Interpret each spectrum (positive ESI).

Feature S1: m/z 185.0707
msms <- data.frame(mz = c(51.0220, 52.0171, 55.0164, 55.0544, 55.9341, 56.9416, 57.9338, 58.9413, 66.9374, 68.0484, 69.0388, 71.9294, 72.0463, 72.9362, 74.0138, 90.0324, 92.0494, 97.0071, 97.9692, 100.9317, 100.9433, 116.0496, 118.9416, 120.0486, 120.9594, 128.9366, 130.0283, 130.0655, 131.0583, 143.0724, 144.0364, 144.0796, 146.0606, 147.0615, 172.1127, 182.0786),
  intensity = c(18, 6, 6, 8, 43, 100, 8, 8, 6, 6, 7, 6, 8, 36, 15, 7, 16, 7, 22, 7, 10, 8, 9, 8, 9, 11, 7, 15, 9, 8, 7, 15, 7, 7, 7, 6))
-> Best ion formula, uncertain: C11H9N2O+. Another ion of the same compound would help confirm this. Much of the strong signal is not assigned to this ion. Elutes at 1695 s.

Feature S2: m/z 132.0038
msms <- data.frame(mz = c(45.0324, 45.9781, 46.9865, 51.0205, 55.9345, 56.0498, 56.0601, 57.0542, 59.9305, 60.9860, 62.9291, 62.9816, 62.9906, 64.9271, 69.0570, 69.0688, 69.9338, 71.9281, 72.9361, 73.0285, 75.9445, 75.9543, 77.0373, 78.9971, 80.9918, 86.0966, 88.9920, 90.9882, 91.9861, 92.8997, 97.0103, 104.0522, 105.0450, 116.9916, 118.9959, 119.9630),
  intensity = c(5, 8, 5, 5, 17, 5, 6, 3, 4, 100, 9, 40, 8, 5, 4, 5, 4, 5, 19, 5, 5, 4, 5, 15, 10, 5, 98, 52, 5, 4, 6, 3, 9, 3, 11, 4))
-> Formula: undetermined. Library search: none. Elutes at 1676 s.

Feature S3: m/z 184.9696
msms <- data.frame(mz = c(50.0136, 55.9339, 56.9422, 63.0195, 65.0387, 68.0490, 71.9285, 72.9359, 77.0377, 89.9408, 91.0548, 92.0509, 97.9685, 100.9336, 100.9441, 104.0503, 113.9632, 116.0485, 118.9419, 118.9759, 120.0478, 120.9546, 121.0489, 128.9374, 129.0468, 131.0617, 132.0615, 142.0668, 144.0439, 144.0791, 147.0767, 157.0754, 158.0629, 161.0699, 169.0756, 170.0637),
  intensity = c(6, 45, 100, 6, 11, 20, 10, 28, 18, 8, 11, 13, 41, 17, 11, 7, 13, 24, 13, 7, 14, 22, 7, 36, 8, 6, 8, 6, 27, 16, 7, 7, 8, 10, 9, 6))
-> Mass differences fit CH2O2 + H2O to 120.9546. Formula: undetermined. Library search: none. Elutes at 1686 s.

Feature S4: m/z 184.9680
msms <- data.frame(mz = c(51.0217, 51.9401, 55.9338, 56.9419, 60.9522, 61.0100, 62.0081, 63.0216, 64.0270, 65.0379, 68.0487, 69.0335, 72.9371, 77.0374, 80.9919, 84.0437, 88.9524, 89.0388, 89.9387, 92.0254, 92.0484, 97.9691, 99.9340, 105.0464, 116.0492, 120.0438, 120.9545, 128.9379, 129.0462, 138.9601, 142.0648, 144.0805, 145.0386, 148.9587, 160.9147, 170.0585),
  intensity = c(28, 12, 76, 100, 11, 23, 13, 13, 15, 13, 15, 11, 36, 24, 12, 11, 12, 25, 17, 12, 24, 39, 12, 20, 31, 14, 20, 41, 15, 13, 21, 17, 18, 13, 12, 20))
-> Formula: undetermined. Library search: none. Elutes at 1715 s.

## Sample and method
Sample origin: Pseudomonas aeruginosa
MS platform: timsTOF Pro
Study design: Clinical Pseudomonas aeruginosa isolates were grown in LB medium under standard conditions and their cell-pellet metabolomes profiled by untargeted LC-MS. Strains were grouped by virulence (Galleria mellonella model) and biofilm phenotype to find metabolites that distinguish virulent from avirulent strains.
Run details: material: bacterial cell pellet; extract: methanol; method: reversed-phase C18 LC-MS, ESI positive, timsTOF Pro; time: grown to OD600 about 2; strain: isolate ESP083; medium: LB medium
Dataset: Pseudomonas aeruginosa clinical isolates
